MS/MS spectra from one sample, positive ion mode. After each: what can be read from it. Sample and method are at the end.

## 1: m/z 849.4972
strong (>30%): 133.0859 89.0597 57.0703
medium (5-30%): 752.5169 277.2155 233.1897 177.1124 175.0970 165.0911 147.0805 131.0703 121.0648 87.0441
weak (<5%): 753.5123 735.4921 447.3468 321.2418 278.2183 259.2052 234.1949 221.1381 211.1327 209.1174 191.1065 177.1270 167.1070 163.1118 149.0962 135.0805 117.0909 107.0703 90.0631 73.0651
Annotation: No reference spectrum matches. No confident formula. Small ions: 133.0859 C6H13O3+, 131.0703 C6H11O3+, 121.0648 C8H9O+, 89.0597 C4H9O2+, 87.0441 C4H7O2+, 57.0703 C4H9+. RT = 6.1 min

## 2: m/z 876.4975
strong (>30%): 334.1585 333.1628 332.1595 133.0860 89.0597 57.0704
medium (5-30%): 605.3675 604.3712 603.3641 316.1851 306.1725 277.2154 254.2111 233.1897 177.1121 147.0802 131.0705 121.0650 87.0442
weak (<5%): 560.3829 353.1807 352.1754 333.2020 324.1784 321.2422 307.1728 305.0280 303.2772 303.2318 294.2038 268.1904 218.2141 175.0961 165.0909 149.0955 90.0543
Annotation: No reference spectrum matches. No confident formula. Small ions: 133.0860 C6H13O3+, 131.0705 C6H11O3+, 121.0650 C8H9O+, 89.0597 C4H9O2+, 87.0442 C4H7O2+, 57.0704 C4H9+. RT = 6.1 min

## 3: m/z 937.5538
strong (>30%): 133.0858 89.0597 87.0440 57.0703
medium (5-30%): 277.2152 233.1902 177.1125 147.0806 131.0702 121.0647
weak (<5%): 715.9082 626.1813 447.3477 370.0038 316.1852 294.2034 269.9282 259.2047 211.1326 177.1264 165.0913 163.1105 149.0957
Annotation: Ion formula probably C50H81O16+. Confidence 0.76. RT = 6.1 min.
Assigned peaks: 57.0703 C4H9+ | 87.0440 C4H7O2+ | 89.0597 C4H9O2+ | 121.0647 C8H9O+ | 131.0702 C6H11O3+ | 133.0858 C6H13O3+ | 147.0806 C10H11O+ | 165.0913 C10H13O2+ | 177.1125 C8H17O4+ | 233.1902 C16H25O+ | 277.2152 C18H29O2+

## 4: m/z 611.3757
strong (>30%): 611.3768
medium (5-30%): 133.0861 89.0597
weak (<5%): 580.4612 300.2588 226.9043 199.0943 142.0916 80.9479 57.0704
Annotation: Likely formula C31H56O10 ([M+Na]+, ion C31H56NaO10+). This ion alone may not settle the call. Confidence 0.88. RT = 6.2 min.
Assigned peaks: 57.0704 C4H9+ | 89.0597 C4H9O2+ | 133.0861 C6H13O3+ | 199.0943 C8H16NaO4+ | 611.3768 C31H56NaO10+ (precursor)

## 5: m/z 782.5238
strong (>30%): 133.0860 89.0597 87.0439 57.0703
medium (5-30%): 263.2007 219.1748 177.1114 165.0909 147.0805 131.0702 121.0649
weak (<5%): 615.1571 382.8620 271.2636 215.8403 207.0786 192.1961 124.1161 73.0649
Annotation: Likely formula C39H72O14 ([M+NH4]+, ion C39H76NO14+). Confidence 0.80. RT = 6.2 min.
Assigned peaks: 57.0703 C4H9+ | 87.0439 C4H7O2+ | 89.0597 C4H9O2+ | 121.0649 C8H9O+ | 131.0702 C6H11O3+ | 133.0860 C6H13O3+ | 147.0805 C10H11O+ | 165.0909 C10H13O2+ | 177.1114 C8H17O4+ | 219.1748 C15H23O+ | 263.2007 C17H27O2+

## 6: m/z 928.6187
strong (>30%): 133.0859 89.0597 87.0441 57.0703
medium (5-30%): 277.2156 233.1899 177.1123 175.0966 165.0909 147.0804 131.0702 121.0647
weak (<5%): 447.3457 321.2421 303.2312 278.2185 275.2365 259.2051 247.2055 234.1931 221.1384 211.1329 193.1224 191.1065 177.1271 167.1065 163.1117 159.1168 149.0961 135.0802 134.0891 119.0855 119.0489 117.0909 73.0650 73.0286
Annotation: [M+NH4]+ of C46H86O17; a weak lead is CC(C)(C)CC(C)(C)c1ccc(OCCOCCOCCOCCOCCOCCOCCOCCOCCOCCOCCOCCOCCOCCOCCOCCO)cc1 or something close to it. Confidence 0.50. RT = 6.3 min.
Assigned peaks: 57.0703 C4H9+ | 73.0650 C4H9O+ | 87.0441 C4H7O2+ | 89.0597 C4H9O2+ | 121.0647 C8H9O+ | 131.0702 C6H11O3+ | 133.0859 C6H13O3+ | 147.0804 C10H11O+ | 149.0961 C10H13O+ | 165.0909 C10H13O2+ | 175.0966 C8H15O4+ | 177.1123 C8H17O4+ | 233.1899 C16H25O+ | 277.2156 C18H29O2+
Ranked candidates for C46H86O17 [M+NH4]+: CC(C)(C)CC(C)(C)c1ccc(OCCOCCOCCOCCOCCOCCOCCOCCOCCOCCOCCOCCOCCOCCOCCOCCO)cc1 (0.32) | CCCCCCCCc1ccc(OCCOCCOCCOCCOCCOCCOCCOCCOCCOCCOCCOCCOCCOCCOCCOCCO)cc1 (0.14) | something else (0.54)

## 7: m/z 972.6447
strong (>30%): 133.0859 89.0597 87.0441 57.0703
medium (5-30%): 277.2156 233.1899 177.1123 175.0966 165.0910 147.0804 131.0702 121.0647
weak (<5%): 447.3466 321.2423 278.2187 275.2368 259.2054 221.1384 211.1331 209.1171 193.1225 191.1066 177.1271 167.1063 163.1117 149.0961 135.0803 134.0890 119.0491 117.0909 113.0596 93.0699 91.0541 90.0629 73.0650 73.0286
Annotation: Likely formula C48H90O18 ([M+NH4]+, ion C48H94NO18+). Confidence 0.70. RT = 6.3 min.
Assigned peaks: 57.0703 C4H9+ | 73.0650 C4H9O+ | 87.0441 C4H7O2+ | 89.0597 C4H9O2+ | 121.0647 C8H9O+ | 131.0702 C6H11O3+ | 133.0859 C6H13O3+ | 147.0804 C10H11O+ | 149.0961 C10H13O+ | 165.0910 C10H13O2+ | 175.0966 C8H15O4+ | 177.1123 C8H17O4+ | 233.1899 C16H25O+ | 277.2156 C18H29O2+
Ranked candidates for C48H90O18 [M+NH4]+: CC(C)(C)CC(C)(C)c1ccc(OCCOCCOCCOCCOCCOCCOCCOCCOCCOCCOCCOCCOCCOCCOCCOCCOCCO)cc1 (0.41) | CCCCCCCCc1ccc(OCCOCCOCCOCCOCCOCCOCCOCCOCCOCCOCCOCCOCCOCCOCCOCCOCCO)cc1 (0.09) | something else (0.50)

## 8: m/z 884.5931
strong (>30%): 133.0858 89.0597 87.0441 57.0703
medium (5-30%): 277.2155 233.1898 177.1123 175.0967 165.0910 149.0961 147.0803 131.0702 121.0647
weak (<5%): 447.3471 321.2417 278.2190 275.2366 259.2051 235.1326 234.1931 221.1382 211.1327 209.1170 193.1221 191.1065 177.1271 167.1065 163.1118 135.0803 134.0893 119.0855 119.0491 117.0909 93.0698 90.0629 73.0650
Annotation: Tentatively CC(C)(C)CC(C)(C)c1ccc(OCCOCCOCCOCCOCCOCCOCCOCCOCCOCCOCCOCCOCCOCCOCCO)cc1 (C44H82O16, [M+NH4]+). Confidence 0.55. RT = 6.3 min.
Assigned peaks: 57.0703 C4H9+ | 87.0441 C4H7O2+ | 89.0597 C4H9O2+ | 121.0647 C8H9O+ | 131.0702 C6H11O3+ | 133.0858 C6H13O3+ | 147.0803 C10H11O+ | 149.0961 C10H13O+ | 165.0910 C10H13O2+ | 175.0967 C8H15O4+ | 177.1123 C8H17O4+ | 233.1898 C16H25O+ | 277.2155 C18H29O2+
Ranked candidates for C44H82O16 [M+NH4]+: CC(C)(C)CC(C)(C)c1ccc(OCCOCCOCCOCCOCCOCCOCCOCCOCCOCCOCCOCCOCCOCCOCCO)cc1 (0.55) | something else (0.45)

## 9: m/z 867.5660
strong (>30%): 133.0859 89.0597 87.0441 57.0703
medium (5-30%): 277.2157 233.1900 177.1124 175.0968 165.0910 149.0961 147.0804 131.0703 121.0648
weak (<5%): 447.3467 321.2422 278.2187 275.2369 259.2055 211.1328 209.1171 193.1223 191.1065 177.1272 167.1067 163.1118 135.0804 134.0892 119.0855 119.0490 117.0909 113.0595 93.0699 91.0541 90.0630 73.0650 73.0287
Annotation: Ion formula probably C44H83O16+. Confidence 0.68. RT = 6.3 min.
Assigned peaks: 57.0703 C4H9+ | 87.0441 C4H7O2+ | 89.0597 C4H9O2+ | 121.0648 C8H9O+ | 131.0703 C6H11O3+ | 133.0859 C6H13O3+ | 147.0804 C10H11O+ | 149.0961 C10H13O+ | 165.0910 C10H13O2+ | 175.0968 C8H15O4+ | 177.1124 C8H17O4+ | 233.1900 C16H25O+ | 277.2157 C18H29O2+
Ranked candidates for C44H82O16 [M+H]+: CC(C)(C)CC(C)(C)c1ccc(OCCOCCOCCOCCOCCOCCOCCOCCOCCOCCOCCOCCOCCOCCOCCO)cc1 (0.41) | CCCCCCCCc1ccc(OCCOCCOCCOCCOCCOCCOCCOCCOCCOCCOCCOCCOCCOCCOCCO)cc1 (0.13) | something else (0.46)

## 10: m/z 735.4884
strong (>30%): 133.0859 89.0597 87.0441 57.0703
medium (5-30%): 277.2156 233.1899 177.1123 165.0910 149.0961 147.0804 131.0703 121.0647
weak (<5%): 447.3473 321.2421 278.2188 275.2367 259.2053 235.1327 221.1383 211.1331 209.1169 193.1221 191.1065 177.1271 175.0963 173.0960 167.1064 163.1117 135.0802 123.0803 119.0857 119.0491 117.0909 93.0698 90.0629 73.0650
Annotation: Tentatively CC(C)(C)CC(C)(C)c1ccc(OCCOCCOCCOCCOCCOCCOCCOCCOCCOCCOCCOCCO)cc1 (C38H70O13, [M+H]+). Likely class: Benzene and substituted derivatives. Confidence 0.53. RT = 6.3 min.
Assigned peaks: 57.0703 C4H9+ | 87.0441 C4H7O2+ | 89.0597 C4H9O2+ | 121.0647 C8H9O+ | 131.0703 C6H11O3+ | 133.0859 C6H13O3+ | 147.0804 C10H11O+ | 149.0961 C10H13O+ | 165.0910 C10H13O2+ | 175.0963 C8H15O4+ | 177.1123 C8H17O4+ | 233.1899 C16H25O+ | 277.2156 C18H29O2+
Ranked candidates for C38H70O13 [M+H]+: CC(C)(C)CC(C)(C)c1ccc(OCCOCCOCCOCCOCCOCCOCCOCCOCCOCCOCCOCCO)cc1 (0.53) | CCCCCCCCc1ccc(OCCOCCOCCOCCOCCOCCOCCOCCOCCOCCOCCOCCO)cc1 (0.06) | something else (0.41)

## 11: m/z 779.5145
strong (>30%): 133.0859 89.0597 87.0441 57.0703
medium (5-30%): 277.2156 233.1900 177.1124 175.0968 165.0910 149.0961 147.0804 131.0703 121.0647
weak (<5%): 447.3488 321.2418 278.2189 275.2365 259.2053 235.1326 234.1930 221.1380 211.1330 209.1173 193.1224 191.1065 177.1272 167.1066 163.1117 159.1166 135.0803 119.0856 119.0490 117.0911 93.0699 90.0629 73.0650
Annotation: Tentatively Triton X-100.13, CC(C)(C)CC(C)(C)c1ccc(OCCOCCOCCOCCOCCOCCOCCOCCOCCOCCOCCOCCOCCO)cc1 (C40H74O14, [M+H]+). Likely class: Benzene and substituted derivatives. Confidence 0.54. RT = 6.3 min.
Assigned peaks: 57.0703 C4H9+ | 87.0441 C4H7O2+ | 89.0597 C4H9O2+ | 121.0647 C8H9O+ | 131.0703 C6H11O3+ | 133.0859 C6H13O3+ | 147.0804 C10H11O+ | 149.0961 C10H13O+ | 165.0910 C10H13O2+ | 175.0968 C8H15O4+ | 177.1124 C8H17O4+ | 233.1900 C16H25O+ | 277.2156 C18H29O2+
Ranked candidates for C40H74O14 [M+H]+: Triton X-100.13, CC(C)(C)CC(C)(C)c1ccc(OCCOCCOCCOCCOCCOCCOCCOCCOCCOCCOCCOCCOCCO)cc1 (0.54) | CCCCCCCCc1ccc(OCCOCCOCCOCCOCCOCCOCCOCCOCCOCCOCCOCCOCCO)cc1 (0.05) | something else (0.41)

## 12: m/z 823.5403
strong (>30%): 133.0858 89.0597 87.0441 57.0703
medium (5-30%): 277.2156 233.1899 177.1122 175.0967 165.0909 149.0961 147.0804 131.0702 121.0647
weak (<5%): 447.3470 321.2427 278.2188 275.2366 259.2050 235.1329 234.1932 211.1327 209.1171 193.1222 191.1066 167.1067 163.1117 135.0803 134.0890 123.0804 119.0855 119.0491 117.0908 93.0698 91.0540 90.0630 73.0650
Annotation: Ion formula probably C42H79O15+. Confidence 0.84. RT = 6.4 min.
Assigned peaks: 57.0703 C4H9+ | 87.0441 C4H7O2+ | 89.0597 C4H9O2+ | 121.0647 C8H9O+ | 131.0702 C6H11O3+ | 133.0858 C6H13O3+ | 147.0804 C10H11O+ | 149.0961 C10H13O+ | 165.0909 C10H13O2+ | 175.0967 C8H15O4+ | 177.1122 C8H17O4+ | 233.1899 C16H25O+ | 277.2156 C18H29O2+

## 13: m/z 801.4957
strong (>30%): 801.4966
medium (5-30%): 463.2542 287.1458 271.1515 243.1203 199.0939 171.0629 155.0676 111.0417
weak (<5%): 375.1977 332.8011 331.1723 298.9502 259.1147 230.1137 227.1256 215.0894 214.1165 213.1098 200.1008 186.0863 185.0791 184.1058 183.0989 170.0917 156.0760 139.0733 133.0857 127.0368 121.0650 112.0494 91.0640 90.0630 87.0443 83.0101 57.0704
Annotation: Tentatively Triton X-100.13, CC(C)(C)CC(C)(C)c1ccc(OCCOCCOCCOCCOCCOCCOCCOCCOCCOCCOCCOCCOCCO)cc1 (C40H74O14, [M+Na]+). Confidence 0.54. RT = 6.4 min.
Assigned peaks: 57.0704 C4H9+ | 83.0101 C2H4NaO2+ | 87.0443 C4H7O2+ | 111.0417 C4H8NaO2+ | 121.0650 C8H9O+ | 127.0368 C4H8NaO3+ | 133.0857 C6H13O3+ | 139.0733 C6H12NaO2+ | 155.0676 C6H12NaO3+ | 171.0629 C6H12NaO4+ | 183.0989 C8H16NaO3+ | 185.0791 C7H14NaO4+ | 199.0939 C8H16NaO4+ | 213.1098 C9H18NaO4+ | 215.0894 C8H16NaO5+ | 227.1256 C10H20NaO4+ | 243.1203 C10H20NaO5+ | 259.1147 C10H20NaO6+ | 271.1515 C12H24NaO5+ | 287.1458 C12H24NaO6+ | 331.1723 C14H28NaO7+ | 375.1977 C16H32NaO8+ | 463.2542 C22H39O10+ | 801.4966 C40H74NaO14+ (precursor)
Ranked candidates for C40H74O14 [M+Na]+: Triton X-100.13, CC(C)(C)CC(C)(C)c1ccc(OCCOCCOCCOCCOCCOCCOCCOCCOCCOCCOCCOCCOCCO)cc1 (0.54) | CCCCCCCCc1ccc(OCCOCCOCCOCCOCCOCCOCCOCCOCCOCCOCCOCCOCCO)cc1 (0.05) | something else (0.41)

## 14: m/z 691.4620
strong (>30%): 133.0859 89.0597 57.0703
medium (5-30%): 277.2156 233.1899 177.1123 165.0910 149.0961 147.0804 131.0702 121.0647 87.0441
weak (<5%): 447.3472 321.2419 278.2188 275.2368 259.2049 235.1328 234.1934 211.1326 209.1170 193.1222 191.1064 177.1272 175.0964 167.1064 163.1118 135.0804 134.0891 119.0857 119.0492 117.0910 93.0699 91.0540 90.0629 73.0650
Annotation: Tentatively Octoxynol-11, CC(C)(C)CC(C)(C)c1ccc(OCCOCCOCCOCCOCCOCCOCCOCCOCCOCCOCCO)cc1 (C36H66O12, [M+H]+). Likely class: Benzene and substituted derivatives. Confidence 0.53. RT = 6.4 min.
Assigned peaks: 57.0703 C4H9+ | 87.0441 C4H7O2+ | 89.0597 C4H9O2+ | 121.0647 C8H9O+ | 131.0702 C6H11O3+ | 133.0859 C6H13O3+ | 147.0804 C10H11O+ | 149.0961 C10H13O+ | 165.0910 C10H13O2+ | 177.1123 C8H17O4+ | 233.1899 C16H25O+ | 277.2156 C18H29O2+
Ranked candidates for C36H66O12 [M+H]+: Octoxynol-11, CC(C)(C)CC(C)(C)c1ccc(OCCOCCOCCOCCOCCOCCOCCOCCOCCOCCOCCO)cc1 (0.53) | CCCCCCCCc1ccc(OCCOCCOCCOCCOCCOCCOCCOCCOCCOCCOCCO)cc1 (0.05) | something else (0.42)

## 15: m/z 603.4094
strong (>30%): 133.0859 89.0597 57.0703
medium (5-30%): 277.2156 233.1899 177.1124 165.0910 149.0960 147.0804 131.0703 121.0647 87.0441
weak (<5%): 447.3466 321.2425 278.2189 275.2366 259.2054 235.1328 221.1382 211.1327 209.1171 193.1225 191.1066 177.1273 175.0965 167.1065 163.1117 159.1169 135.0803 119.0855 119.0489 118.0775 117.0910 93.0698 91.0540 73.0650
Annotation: Tentatively Igepal CA, CC(C)(C)CC(C)(C)c1ccc(OCCOCCOCCOCCOCCOCCOCCOCCOCCO)cc1 (C32H58O10, [M+H]+). Likely class: Benzene and substituted derivatives. Confidence 0.58. RT = 6.4 min.
Assigned peaks: 57.0703 C4H9+ | 87.0441 C4H7O2+ | 89.0597 C4H9O2+ | 121.0647 C8H9O+ | 131.0703 C6H11O3+ | 133.0859 C6H13O3+ | 147.0804 C10H11O+ | 149.0960 C10H13O+ | 165.0910 C10H13O2+ | 177.1124 C8H17O4+ | 233.1899 C16H25O+ | 277.2156 C18H29O2+
Ranked candidates for C32H58O10 [M+H]+: Igepal CA, CC(C)(C)CC(C)(C)c1ccc(OCCOCCOCCOCCOCCOCCOCCOCCOCCO)cc1 (0.58) | something else (0.42)

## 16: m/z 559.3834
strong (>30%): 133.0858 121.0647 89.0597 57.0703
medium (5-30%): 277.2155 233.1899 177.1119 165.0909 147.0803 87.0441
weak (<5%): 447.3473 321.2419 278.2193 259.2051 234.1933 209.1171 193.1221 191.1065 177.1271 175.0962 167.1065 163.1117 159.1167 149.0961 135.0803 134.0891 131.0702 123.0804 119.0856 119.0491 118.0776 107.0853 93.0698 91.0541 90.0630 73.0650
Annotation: Likely Anapoe-X-114, CC(C)(C)CC(C)(C)c1ccc(OCCOCCOCCOCCOCCOCCOCCOCCO)cc1 (C30H54O9, [M+H]+). Likely class: Benzene and substituted derivatives. Confidence 0.70. RT = 6.4 min.
Assigned peaks: 57.0703 C4H9+ | 87.0441 C4H7O2+ | 89.0597 C4H9O2+ | 93.0698 C7H9+ | 121.0647 C8H9O+ | 133.0858 C6H13O3+ | 147.0803 C10H11O+ | 149.0961 C10H13O+ | 165.0909 C10H13O2+ | 177.1119 C8H17O4+ | 209.1171 C12H17O3+ | 233.1899 C16H25O+ | 277.2155 C18H29O2+
Ranked candidates for C30H54O9 [M+H]+: Anapoe-X-114, CC(C)(C)CC(C)(C)c1ccc(OCCOCCOCCOCCOCCOCCOCCOCCO)cc1 (0.70) | something else (0.30)

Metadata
Sample origin: Homo sapiens
Mass spectrometer: Q Exactive
Preparation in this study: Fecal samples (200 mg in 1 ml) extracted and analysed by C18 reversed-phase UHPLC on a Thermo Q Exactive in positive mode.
Treatment: stored in buffer
Method: C18 RP UHPLC positive, Q Exactive
Material: stool
Title: Neurogerm Core buffer-stored samples.
Accession: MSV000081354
